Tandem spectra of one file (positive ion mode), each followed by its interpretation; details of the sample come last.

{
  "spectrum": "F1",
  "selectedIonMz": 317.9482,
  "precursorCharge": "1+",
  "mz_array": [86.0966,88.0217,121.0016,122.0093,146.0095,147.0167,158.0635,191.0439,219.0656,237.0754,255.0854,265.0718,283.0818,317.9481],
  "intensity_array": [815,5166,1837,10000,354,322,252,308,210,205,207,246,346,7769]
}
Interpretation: Low-mass fragments fit 86.0966 C5H12N+. No confident formula. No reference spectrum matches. Observed at 110 s.

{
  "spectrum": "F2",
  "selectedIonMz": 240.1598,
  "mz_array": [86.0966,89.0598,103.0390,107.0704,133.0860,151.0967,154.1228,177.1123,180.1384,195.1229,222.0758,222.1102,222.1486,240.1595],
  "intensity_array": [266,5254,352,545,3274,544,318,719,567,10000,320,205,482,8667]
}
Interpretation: Composition C13H22NO3+; not identified further. A better scan would help confirm this. Observed at 113 s.

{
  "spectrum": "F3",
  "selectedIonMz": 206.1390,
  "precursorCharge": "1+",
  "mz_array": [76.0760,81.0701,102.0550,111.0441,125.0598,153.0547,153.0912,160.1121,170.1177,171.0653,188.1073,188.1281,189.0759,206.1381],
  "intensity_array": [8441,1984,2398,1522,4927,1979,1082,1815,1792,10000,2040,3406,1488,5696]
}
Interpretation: Composition C9H20NO4+; not identified further. Estimated probability 1.00. Observed at 115 s.
Peak assignments: 206.1381 = precursor | 188.1281 = C9H18NO3+ | 170.1177 = C9H16NO2+ | 153.0912 = C9H13O2+ | 125.0598 = C7H9O2+ | 111.0441 = C6H7O2+ | 102.0550 = C4H8NO2+ | 81.0701 = C6H9+ | 76.0760 = C3H10NO+

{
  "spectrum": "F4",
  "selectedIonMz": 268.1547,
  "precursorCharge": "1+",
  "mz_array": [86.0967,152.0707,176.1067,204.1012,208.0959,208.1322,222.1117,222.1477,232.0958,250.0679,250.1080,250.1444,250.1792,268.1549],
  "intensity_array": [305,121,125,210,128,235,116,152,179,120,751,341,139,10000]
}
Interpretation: Composition C14H22NO4+; not identified further. Observed at 117 s.

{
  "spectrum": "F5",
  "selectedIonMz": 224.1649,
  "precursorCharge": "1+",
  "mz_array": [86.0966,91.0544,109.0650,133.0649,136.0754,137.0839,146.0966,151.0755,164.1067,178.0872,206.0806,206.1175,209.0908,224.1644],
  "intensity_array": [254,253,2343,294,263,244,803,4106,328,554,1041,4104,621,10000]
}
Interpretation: Best ion formula, uncertain: C13H22NO2+. Estimated probability 0.82. Observed at 119 s.
Ranked candidates for C13H21NO2 [M+H]+: CCCCNCCc1ccc(O)c(OC)c1 (15%) | none of these (85%)
Peak assignments: 224.1644 = precursor | 164.1067 = C10H14NO+ | 151.0755 = C9H11O2+ | 146.0966 = C10H12N+ | 136.0754 = C8H10NO+ | 109.0650 = C7H9O+ | 91.0544 = C7H7+ | 86.0966 = C5H12N+

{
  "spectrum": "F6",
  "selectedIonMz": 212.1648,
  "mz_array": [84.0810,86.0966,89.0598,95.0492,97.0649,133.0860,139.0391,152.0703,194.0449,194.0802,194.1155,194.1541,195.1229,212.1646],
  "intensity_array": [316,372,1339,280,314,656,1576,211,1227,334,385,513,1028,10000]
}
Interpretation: Composition C12H22NO2+; not identified further. This ion alone may not settle the call. Observed at 119 s.

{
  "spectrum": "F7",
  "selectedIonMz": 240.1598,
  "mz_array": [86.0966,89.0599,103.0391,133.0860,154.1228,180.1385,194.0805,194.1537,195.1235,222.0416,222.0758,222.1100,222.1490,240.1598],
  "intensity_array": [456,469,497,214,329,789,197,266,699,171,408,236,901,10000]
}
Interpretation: C13H22NO3+; most likely C13H21NO3 as [M+H]+. No structure assigned. Estimated probability 0.75. Observed at 120 s.
Peak assignments: 240.1598 = precursor | 222.1490 = C13H20NO2+ | 194.1537 = C12H20NO+ | 180.1385 = C11H18NO+ | 154.1228 = C9H16NO+ | 103.0391 = C4H7O3+ | 86.0966 = C5H12N+

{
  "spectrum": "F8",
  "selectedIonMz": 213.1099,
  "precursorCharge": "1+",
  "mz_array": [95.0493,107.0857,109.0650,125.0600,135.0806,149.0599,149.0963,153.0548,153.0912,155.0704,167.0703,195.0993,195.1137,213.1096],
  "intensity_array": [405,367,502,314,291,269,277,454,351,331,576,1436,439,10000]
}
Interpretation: Mass differences fit H2O to 195.0993. Low-mass fragments fit 155.0704 C8H11O3+, 153.0548 C8H9O3+. No confident formula. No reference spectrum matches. Observed at 120 s.

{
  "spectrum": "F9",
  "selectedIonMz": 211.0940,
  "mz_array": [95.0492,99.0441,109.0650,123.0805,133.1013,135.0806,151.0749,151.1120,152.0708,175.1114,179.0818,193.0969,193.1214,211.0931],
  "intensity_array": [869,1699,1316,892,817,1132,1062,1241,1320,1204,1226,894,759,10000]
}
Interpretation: Low-mass fragments fit 152.0708 C8H10NO2+, 99.0441 C5H7O2+. No confident formula. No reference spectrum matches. Observed at 121 s.

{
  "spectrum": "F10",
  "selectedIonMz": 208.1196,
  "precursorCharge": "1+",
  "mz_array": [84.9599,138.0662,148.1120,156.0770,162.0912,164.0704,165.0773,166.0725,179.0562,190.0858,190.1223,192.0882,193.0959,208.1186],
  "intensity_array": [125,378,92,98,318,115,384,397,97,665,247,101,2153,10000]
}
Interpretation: Best ion formula, uncertain: C9H14N5O+. Estimated probability 0.88. Observed at 121 s.
Ranked candidates for C9H13N5O [M+H]+: 2-(dimethylamino)-3,7-dimethylpurin-6-one, CN(C)c1nc(=O)c2c(ncn2C)n1C (10%) | 2-(dimethylamino)-1,9-dimethylpurin-6-one, CN(C)c1nc2c(ncn2C)c(=O)n1C (6%) | none of these (84%)
Peak assignments: 208.1186 = precursor | 193.0959 = C8H11N5O+• | 190.0858 = C9H10N4O+• | 166.0725 = C6H8N5O+ | 165.0773 = C7H9N4O+ | 138.0662 = C6H8N3O+

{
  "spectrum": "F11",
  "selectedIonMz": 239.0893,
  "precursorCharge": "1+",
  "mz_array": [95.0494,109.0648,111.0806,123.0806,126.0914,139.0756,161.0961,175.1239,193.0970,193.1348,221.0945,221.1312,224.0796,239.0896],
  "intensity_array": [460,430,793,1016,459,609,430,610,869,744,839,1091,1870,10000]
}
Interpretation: Composition C10H16NaO5+; not identified further. This ion alone may not settle the call. Observed at 122 s.

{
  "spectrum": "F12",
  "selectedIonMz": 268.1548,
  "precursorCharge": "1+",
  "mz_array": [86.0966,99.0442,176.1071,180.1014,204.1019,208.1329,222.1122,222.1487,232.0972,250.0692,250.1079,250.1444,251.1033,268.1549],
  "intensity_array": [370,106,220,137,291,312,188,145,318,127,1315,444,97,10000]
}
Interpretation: Composition C14H22NO4+; not identified further. Estimated probability 0.94. Observed at 123 s.
Peak assignments: 268.1549 = precursor | 250.1444 = C14H20NO3+ | 222.1487 = C13H20NO2+ | 222.1122 = C12H16NO3+ | 208.1329 = C12H18NO2+ | 204.1019 = C12H14NO2+ | 180.1014 = C10H14NO2+ | 176.1071 = C11H14NO+ | 99.0442 = C5H7O2+ | 86.0966 = C5H12N+

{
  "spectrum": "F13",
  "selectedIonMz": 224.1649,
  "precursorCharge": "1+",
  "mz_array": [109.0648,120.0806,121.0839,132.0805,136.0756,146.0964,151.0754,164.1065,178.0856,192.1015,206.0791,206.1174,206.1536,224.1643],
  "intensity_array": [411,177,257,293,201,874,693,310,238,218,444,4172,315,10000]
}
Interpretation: Best ion formula, uncertain: C13H22NO2+. Observed at 125 s.

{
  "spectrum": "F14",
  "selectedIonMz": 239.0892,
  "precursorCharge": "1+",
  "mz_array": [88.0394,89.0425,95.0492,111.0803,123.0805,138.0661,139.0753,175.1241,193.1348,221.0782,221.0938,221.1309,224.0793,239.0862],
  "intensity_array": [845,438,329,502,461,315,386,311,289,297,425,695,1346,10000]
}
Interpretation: Mass differences fit H2O to 221.0782. Low-mass fragments fit 138.0661 C6H8N3O+, 111.0803 C7H11O+, 95.0492 C6H7O+, 88.0394 C3H6NO2+. No confident formula. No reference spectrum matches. Observed at 127 s.

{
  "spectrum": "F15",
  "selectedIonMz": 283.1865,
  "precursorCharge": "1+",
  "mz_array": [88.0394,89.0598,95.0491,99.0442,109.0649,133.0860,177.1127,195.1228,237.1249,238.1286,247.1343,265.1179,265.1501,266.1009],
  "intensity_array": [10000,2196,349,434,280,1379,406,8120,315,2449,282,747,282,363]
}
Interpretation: Mass differences fit C2H7N to 238.1286. Low-mass fragments fit 89.0598 C4H9O2+. Tentative formulas, best first: C11H27N2O6+ 0.32. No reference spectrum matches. Observed at 130 s.

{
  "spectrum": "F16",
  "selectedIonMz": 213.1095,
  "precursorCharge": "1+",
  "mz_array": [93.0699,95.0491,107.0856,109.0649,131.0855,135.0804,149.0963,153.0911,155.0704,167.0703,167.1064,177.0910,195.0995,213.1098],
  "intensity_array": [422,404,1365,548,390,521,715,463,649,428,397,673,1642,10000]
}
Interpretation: Mass differences fit H2O to 195.0995. Low-mass fragments fit 167.0703 C9H11O3+, 155.0704 C8H11O3+. No confident formula. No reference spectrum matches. Observed at 132 s.

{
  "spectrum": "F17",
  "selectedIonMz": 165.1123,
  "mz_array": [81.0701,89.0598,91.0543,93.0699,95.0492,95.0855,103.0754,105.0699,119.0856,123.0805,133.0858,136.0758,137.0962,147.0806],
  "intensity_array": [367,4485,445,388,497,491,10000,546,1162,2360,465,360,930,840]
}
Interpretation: Tentatively Triethylene glycol monomethyl ether, COCCOCCOCCO or a related isomer (C7H16O4, [M+H]+). Estimated probability 0.51. Observed at 133 s.
Ranked candidates for C7H16O4 [M+H]+: Triethylene glycol monomethyl ether, COCCOCCOCCO (10%) | none of these (90%)
Peak assignments: 103.0754 = C5H11O2+ | 95.0492 = C6H7O+ | 89.0598 = C4H9O2+

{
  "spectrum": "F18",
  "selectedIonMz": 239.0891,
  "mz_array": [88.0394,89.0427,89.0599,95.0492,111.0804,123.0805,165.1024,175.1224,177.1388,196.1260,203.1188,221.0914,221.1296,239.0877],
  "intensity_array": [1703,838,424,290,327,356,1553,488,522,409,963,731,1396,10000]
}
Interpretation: Composition C10H16NaO5+; not identified further. A better scan would help confirm this. Observed at 140 s.

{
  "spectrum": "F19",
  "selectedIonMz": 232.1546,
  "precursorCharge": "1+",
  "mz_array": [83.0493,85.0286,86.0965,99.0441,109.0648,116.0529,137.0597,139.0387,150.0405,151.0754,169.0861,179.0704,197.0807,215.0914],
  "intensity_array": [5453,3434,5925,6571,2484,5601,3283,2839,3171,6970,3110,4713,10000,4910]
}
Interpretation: Best ion formula, uncertain: C11H22NO4+. Estimated probability 0.87. Observed at 143 s.
Peak assignments: 169.0861 = C9H13O3+ | 151.0754 = C9H11O2+ | 137.0597 = C8H9O2+ | 109.0648 = C7H9O+ | 99.0441 = C5H7O2+ | 86.0965 = C5H12N+ | 85.0286 = C4H5O2+ | 83.0493 = C5H7O+

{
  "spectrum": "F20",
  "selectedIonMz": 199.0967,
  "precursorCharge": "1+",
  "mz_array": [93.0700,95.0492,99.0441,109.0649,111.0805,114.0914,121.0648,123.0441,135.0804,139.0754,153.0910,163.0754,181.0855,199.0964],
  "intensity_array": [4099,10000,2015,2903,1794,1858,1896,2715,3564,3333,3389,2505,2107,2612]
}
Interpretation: C10H15O4+; most likely C10H14O4 as [M+H]+. No structure assigned. Estimated probability 0.85. Observed at 144 s.
Peak assignments: 199.0964 = precursor | 181.0855 = C10H13O3+ | 163.0754 = C10H11O2+ | 153.0910 = C9H13O2+ | 139.0754 = C8H11O2+ | 123.0441 = C7H7O2+ | 121.0648 = C8H9O+ | 111.0805 = C7H11O+ | 109.0649 = C7H9O+ | 99.0441 = C5H7O2+ | 95.0492 = C6H7O+ | 93.0700 = C7H9+

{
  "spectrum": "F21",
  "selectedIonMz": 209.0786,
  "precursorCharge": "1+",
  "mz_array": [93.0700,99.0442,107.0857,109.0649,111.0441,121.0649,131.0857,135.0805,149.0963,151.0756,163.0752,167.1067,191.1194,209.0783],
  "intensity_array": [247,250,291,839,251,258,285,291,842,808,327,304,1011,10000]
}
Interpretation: C9H14NaO4+; most likely C9H14O4 as [M+Na]+. No structure assigned. This ion alone may not settle the call. Estimated probability 0.89. Observed at 146 s.
Peak assignments: 209.0783 = precursor | 151.0756 = C9H11O2+ | 121.0649 = C8H9O+ | 111.0441 = C6H7O2+ | 109.0649 = C7H9O+ | 107.0857 = C8H11+ | 99.0442 = C5H7O2+ | 93.0700 = C7H9+

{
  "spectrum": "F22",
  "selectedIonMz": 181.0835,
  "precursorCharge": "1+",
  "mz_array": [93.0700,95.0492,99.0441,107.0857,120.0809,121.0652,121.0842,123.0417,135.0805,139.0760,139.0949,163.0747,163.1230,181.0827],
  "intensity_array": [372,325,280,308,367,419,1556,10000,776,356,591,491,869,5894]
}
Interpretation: Best ion formula, uncertain: C8H14NaO3+. Estimated probability 0.73. Observed at 148 s.
Ranked candidates for C8H14O3 [M+Na]+: 1-hydroxypropyl 2-methylbut-2-enoate, CC=C(C)C(=O)OC(O)CC (23%) | 1-hydroxypropyl 3-methylbut-2-enoate, CCC(O)OC(=O)C=C(C)C (7%) | 4-hydroxy-4-methylheptane-2,6-dione, CC(=O)CC(C)(O)CC(C)=O (4%) | none of these (66%)
Peak assignments: 181.0827 = precursor | 123.0417 = C5H8NaO2+ | 121.0652 = C8H9O+

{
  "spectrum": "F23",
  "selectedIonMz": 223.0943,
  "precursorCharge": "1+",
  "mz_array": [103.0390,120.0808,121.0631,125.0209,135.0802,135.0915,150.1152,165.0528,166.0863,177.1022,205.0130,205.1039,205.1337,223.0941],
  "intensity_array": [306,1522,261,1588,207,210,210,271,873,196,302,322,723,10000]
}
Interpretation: Low-mass fragments fit 166.0863 C9H12NO2+, 120.0808 C8H10N+, 103.0390 C4H7O3+. No confident formula. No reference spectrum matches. Observed at 156 s.

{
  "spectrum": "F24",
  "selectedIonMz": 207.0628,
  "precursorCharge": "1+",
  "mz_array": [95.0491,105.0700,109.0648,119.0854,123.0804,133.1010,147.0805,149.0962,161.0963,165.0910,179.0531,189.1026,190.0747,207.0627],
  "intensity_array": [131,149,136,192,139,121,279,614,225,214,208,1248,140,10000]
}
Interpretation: Best ion formula, uncertain: C9H12NaO4+. Observed at 160 s.

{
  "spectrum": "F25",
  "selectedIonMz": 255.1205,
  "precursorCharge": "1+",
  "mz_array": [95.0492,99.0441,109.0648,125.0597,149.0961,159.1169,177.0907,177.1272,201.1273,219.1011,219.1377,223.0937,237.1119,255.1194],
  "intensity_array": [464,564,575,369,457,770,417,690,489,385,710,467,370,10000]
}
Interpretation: Best ion formula, uncertain: C11H20NaO5+. The call may need more than this one scan. Estimated probability 0.62. Observed at 163 s.
Peak assignments: 255.1194 = precursor | 223.0937 = C10H16NaO4+ | 177.0907 = C11H13O2+ | 125.0597 = C7H9O2+ | 109.0648 = C7H9O+ | 99.0441 = C5H7O2+ | 95.0492 = C6H7O+

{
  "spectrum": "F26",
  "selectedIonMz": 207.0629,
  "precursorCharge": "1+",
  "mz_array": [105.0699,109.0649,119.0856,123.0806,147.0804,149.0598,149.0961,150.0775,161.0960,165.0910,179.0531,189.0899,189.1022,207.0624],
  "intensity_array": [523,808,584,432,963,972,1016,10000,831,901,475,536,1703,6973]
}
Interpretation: Composition C9H12NaO4+; not identified further. This ion alone may not settle the call. Observed at 166 s.

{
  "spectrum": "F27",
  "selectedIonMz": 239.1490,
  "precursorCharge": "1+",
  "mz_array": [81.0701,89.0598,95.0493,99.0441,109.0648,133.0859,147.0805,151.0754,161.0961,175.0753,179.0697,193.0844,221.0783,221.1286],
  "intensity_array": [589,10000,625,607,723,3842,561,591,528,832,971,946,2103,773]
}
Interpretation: Likely pentaethylene glycol, OCCOCCOCCOCCOCCO (C10H22O6, [M+H]+). Estimated probability 0.83. Observed at 166 s.
Ranked candidates for C10H22O6 [M+H]+: pentaethylene glycol, OCCOCCOCCOCCOCCO (83%) | none of these (17%)
Peak assignments: 151.0754 = C9H11O2+ | 109.0648 = C7H9O+ | 99.0441 = C5H7O2+ | 95.0493 = C6H7O+ | 89.0598 = C4H9O2+ | 81.0701 = C6H9+

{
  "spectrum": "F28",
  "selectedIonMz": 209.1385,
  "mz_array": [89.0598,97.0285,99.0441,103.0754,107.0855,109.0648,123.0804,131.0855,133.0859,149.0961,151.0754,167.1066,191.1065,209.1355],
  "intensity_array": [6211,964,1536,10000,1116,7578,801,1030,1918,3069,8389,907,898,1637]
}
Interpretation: Tentatively COCCOCCOCCOCCO or a related isomer (C9H20O5, [M+H]+). Estimated probability 0.51. Observed at 169 s.
Ranked candidates for C9H20O5 [M+H]+: COCCOCCOCCOCCO (42%) | none of these (58%)
Peak assignments: 109.0648 = C7H9O+ | 107.0855 = C8H11+ | 103.0754 = C5H11O2+ | 99.0441 = C5H7O2+ | 97.0285 = C5H5O2+ | 89.0598 = C4H9O2+

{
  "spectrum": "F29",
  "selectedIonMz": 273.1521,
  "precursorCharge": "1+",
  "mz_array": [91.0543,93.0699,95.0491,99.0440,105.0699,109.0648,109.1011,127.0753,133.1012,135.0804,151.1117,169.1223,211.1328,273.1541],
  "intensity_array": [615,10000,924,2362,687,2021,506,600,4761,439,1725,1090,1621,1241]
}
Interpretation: Best ion formula, uncertain: C14H25O3S+. Estimated probability 0.76. Observed at 170 s.
Peak assignments: 273.1541 = precursor | 211.1328 = C12H19O3+ | 169.1223 = C10H17O2+ | 151.1117 = C10H15O+ | 127.0753 = C7H11O2+ | 109.1011 = C8H13+ | 109.0648 = C7H9O+ | 105.0699 = C8H9+ | 99.0440 = C5H7O2+ | 95.0491 = C6H7O+ | 93.0699 = C7H9+ | 91.0543 = C7H7+

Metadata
Source given for the study: environmental samples
Acquired on: Q Exactive
Preparation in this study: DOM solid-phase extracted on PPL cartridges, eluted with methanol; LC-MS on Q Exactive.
Setting: water depth 2 m
Extract: PPL solid-phase extraction, methanol
Material: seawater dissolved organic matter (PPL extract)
Study: DOM - Patagonia Fjord
MassIVE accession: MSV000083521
